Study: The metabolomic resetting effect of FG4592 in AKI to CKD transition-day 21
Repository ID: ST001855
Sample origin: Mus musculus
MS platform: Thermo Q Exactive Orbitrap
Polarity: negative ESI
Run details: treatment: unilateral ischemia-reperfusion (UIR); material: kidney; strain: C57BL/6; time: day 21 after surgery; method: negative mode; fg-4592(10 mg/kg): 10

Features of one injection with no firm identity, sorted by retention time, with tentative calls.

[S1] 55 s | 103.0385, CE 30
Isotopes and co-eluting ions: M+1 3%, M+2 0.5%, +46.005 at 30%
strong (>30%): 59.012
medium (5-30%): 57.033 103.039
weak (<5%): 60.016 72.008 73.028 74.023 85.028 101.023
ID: Fragments with one fitting formula: 59.012 C2H3O2-, 57.033 C3H5O-. Formula: undetermined. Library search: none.

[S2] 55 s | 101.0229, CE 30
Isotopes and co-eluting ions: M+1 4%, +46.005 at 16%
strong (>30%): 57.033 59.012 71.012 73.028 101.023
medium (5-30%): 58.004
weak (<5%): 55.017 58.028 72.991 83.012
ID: Losses from the precursor: CO to 73.028, CH2O to 71.012, C2H2O to 59.012, CO2 to 57.033. Fragments with one fitting formula: 73.028 C3H5O2-, 71.012 C3H3O2-, 59.012 C2H3O2-, 57.033 C3H5O-. Formula: undetermined. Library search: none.

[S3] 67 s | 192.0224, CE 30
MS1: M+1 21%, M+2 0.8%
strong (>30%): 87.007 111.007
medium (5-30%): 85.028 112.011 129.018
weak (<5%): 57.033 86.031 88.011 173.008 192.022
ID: [M-H]- of C6H8O7; best candidate, uncertain: Citric acid, O=C(O)CC(O)(CC(=O)O)C(=O)O. Class: Carboxylic acids and derivatives. What was isolated is the M+1 isotope of that ion.

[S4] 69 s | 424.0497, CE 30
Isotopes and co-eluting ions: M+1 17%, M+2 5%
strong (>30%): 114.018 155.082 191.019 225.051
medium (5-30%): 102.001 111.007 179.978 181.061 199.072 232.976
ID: Fragments with one fitting formula: 114.018 C4H4NO3-. Tentative formulas, best first: C13H20N3O7P2S- 0.10. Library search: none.

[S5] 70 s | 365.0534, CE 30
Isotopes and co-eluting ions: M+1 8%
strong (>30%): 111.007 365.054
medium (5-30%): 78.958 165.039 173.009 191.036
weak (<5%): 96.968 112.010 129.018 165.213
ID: Tentative formulas, best first: C15H14N2O7P- 0.10. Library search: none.

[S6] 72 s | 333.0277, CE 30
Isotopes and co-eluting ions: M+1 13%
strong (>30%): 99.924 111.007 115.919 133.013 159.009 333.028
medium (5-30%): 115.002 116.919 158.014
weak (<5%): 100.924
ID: Fragments with one fitting formula: 115.002 C4H3O4-, 111.007 C5H3O3-. Formula: undetermined. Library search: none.

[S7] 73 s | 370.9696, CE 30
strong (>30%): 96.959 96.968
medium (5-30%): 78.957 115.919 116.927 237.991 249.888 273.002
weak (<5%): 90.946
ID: Reads as inorganic or metal-containing ion.

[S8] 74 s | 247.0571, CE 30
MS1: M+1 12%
strong (>30%): 113.034 [C4H5N2O2-] 115.002 [C4H3O4-] 132.029 [C4H6NO4-]
medium (5-30%): 78.957 88.039 [C3H6NO2-] 115.919 116.927 141.065 [C6H9N2O2-] 208.766 229.046 [C8H9N2O6-]
ID: [M-H]- of C8H12N2O7; probably Aspartyl-Aspartate, NC(CC(=O)O)C(=O)NC(CC(=O)O)C(=O)O or a near isomer. Class: Carboxylic acids and derivatives.
Chance of each structure for C8H12N2O7 [M-H]-: Aspartyl-Aspartate, NC(CC(=O)O)C(=O)NC(CC(=O)O)C(=O)O: 0.80; 2-((S)-3-Amino-3-carboxypropanamido)succinic acid, NC(CC(=O)NC(CC(=O)O)C(=O)O)C(=O)O: 0.05; none of these: 0.15

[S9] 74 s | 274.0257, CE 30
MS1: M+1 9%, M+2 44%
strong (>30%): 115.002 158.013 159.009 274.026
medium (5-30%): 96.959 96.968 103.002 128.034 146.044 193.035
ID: Formula: undetermined. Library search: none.

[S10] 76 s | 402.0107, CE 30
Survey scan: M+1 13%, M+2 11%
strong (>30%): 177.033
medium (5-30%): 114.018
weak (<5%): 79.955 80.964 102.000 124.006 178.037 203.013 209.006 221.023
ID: Fragments with one fitting formula: 114.018 C4H4NO3-. Formula: undetermined. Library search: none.

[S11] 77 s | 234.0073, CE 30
strong (>30%): 118.979 [C3H3O3S-]
medium (5-30%): 70.028 [C3H4NO-] 74.990 [C2H3OS-] 80.963 [HO3S-] 96.968 114.018 [C4H4NO3-] 127.032 148.006 [C4H6NO3S-]
weak (<5%): 144.010 190.017
ID: Tentative composition C7H8NO6S-.

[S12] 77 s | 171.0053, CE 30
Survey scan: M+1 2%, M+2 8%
strong (>30%): 78.957 [O3P-] 171.005 [precursor]
weak (<5%): 79.956 88.968 96.968 [H2O4P-] 127.050 127.075 130.086 142.006 154.014
ID: [M-H]- of C3H9O6P; best candidate, uncertain: Glycerol 3-phosphate, O=P(O)(O)OCC(O)CO.
Chance of each structure for C3H9O6P [M-H]-: Glycerol 3-phosphate, O=P(O)(O)OCC(O)CO: 0.53; Glycerol 2-phosphate, O=P(O)(O)OC(CO)CO: 0.23; none of these: 0.24

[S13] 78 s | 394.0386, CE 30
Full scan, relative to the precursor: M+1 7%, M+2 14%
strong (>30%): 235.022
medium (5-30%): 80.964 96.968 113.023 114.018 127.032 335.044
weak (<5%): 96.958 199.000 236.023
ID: Fragments with one fitting formula: 114.018 C4H4NO3-, 113.023 C5H5O3-. Formula: undetermined. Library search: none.

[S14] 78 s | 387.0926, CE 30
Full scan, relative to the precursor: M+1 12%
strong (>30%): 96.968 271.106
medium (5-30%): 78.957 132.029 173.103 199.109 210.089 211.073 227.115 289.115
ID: Losses from the precursor: H3PO4 to 289.115. Formula: undetermined. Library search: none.

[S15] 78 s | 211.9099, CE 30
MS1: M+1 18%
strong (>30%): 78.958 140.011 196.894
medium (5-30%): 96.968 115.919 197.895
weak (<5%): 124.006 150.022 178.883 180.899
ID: Reads as inorganic or metal-containing ion.

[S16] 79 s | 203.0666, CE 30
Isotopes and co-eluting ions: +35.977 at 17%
strong (>30%): 74.023 [C2H4NO2-] 128.034 [C5H6NO3-] 132.029 [C4H6NO4-] 141.066 [C6H9N2O2-] 185.056 [C7H9N2O4-]
medium (5-30%): 88.039 [C3H6NO2-] 115.086 [C5H11N2O-] 159.077 [C6H11N2O3-] 167.045 [C7H7N2O3-] 203.066 [precursor]
ID: [M-H]- of C7H12N2O5; probably glycyl-glutamate, NCC(=O)NC(CCC(=O)O)C(=O)O or a near isomer.
Chance of each structure for C7H12N2O5 [M-H]-: glycyl-glutamate, NCC(=O)NC(CCC(=O)O)C(=O)O: 0.74; none of these: 0.26

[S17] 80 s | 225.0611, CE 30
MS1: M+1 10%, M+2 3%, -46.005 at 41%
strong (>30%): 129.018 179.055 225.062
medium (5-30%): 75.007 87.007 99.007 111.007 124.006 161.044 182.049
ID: Losses from the precursor: CH2O2 to 179.055, CH2O2 + H2O to 161.044. Fragments with one fitting formula: 87.007 C3H3O3-, 75.007 C2H3O3-. Tentative formulas, best first: C8H9N4O4- 0.24. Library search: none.

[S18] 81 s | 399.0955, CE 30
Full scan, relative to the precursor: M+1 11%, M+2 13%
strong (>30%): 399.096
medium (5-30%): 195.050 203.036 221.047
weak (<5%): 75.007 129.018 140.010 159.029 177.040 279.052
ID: Fragments with one fitting formula: 75.007 C2H3O3-. Tentative formulas, best first: C15H19N4O7S- 0.44. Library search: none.

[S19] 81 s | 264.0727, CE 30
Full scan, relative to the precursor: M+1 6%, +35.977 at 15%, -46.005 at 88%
strong (>30%): 72.992 [C2HO3-] 88.039 [C3H6NO2-] 132.029 [C4H6NO4-]
medium (5-30%): 59.012 [C2H3O2-] 89.023 [C3H5O3-] 103.002 [C3H3O4-] 113.023 [C5H5O3-] 130.050 [C5H8NO3-] 165.040 [C5H9O6-] 189.033
ID: Tentative composition C9H14NO8-. Another ion of the same compound would help confirm this.

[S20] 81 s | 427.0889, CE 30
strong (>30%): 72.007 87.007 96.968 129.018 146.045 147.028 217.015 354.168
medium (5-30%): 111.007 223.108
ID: Fragments with one fitting formula: 87.007 C3H3O3-, 72.007 C2H2NO2-. Formula: undetermined. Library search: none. The spectrum may be mixed.

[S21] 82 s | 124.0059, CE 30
strong (>30%): 79.956 94.028 94.979 [CH3O3S-]
medium (5-30%): 66.033 78.958 96.044 96.975 106.979 [C2H3O3S-] 124.006 [precursor]
weak (<5%): 81.951
ID: Likely Taurine, NCCS(=O)(=O)O (C2H7NO3S, [M-H]-). This scan alone may not settle the call. The spectrum may be mixed.
Chance of each structure for C2H7NO3S [M-H]-: Taurine, NCCS(=O)(=O)O: 0.84; none of these: 0.16

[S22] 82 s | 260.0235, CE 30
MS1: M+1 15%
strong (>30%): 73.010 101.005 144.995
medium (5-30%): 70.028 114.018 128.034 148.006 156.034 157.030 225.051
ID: Tentative formulas, best first: C9H10NO6S- 0.55. The first would be C9H11NO6S as [M-H]-. If C9H10NO6S-: assigned ions: 157.030 C7H9O2S-, 148.006 C4H6NO3S-, 144.995 C5H5O3S-, 128.034 C5H6NO3-, 114.018 C4H4NO3-, 101.005 C4H5OS-, 73.010 C3H5S-, 70.028 C3H4NO-. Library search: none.

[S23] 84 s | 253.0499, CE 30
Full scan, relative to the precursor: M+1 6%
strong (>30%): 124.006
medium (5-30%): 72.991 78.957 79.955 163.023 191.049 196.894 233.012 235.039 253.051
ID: Losses from the precursor: H2O to 235.039, C5H7NO3 to 124.006. Fragments with one fitting formula: 72.991 C2HO3-. Tentative formulas, best first: C7H13N2O6S- 0.21. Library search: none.

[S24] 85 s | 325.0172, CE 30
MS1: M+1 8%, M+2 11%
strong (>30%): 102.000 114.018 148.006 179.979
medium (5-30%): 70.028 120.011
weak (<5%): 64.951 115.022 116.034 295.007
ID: Fragments with one fitting formula: 114.018 C4H4NO3-, 70.028 C3H4NO-. Formula: undetermined. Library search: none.

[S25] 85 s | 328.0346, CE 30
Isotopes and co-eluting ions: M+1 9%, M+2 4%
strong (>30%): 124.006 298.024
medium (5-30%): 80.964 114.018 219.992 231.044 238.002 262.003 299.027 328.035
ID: Losses from the precursor: CH2O to 298.024. Fragments with one fitting formula: 114.018 C4H4NO3-. Formula: undetermined. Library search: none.

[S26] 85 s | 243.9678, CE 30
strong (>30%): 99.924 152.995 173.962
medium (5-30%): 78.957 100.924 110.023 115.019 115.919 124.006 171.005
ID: Reads as inorganic or metal-containing ion.

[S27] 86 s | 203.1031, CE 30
strong (>30%): 80.963 113.034 [C4H5N2O2-] 114.055 [C5H8NO2-] 115.019 131.045 [C4H7N2O3-] 203.103 [precursor]
medium (5-30%): 96.968 132.028 [C4H6NO4-] 159.113 [C7H15N2O2-] 173.008
ID: Likely formula C8H16N2O4 ([M-H]-, ion C8H15N2O4-). Class: Carboxylic acids and derivatives. The spectrum may be mixed.
Chance of each structure for C8H16N2O4 [M-H]-: CML - carboxymethyl lysine, NC(CCCCNCC(=O)O)C(=O)O: 0.26; COCC(=O)NC(CCCN)C(=O)O (in silico): 0.03; none of these: 0.71

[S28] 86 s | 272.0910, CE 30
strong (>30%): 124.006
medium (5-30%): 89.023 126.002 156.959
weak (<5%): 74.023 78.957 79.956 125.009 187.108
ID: Fragments with one fitting formula: 89.023 C3H5O3-. Tentative formulas, best first: C7H18N3O6S- 0.32. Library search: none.

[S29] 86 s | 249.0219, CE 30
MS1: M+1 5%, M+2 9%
strong (>30%): 124.006 [C2H6NO3S-]
weak (<5%): 79.956 125.009
ID: Tentative composition C4H13N2O6S2-. Another ion of the same compound would help confirm this.

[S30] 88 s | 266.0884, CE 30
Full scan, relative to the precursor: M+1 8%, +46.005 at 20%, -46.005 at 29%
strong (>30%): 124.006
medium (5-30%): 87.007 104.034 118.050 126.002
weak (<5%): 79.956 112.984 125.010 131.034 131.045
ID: Tentative composition C9H16NO8-. This scan alone may not settle the call. Some main peaks are unassigned, so the spectrum may be mixed.
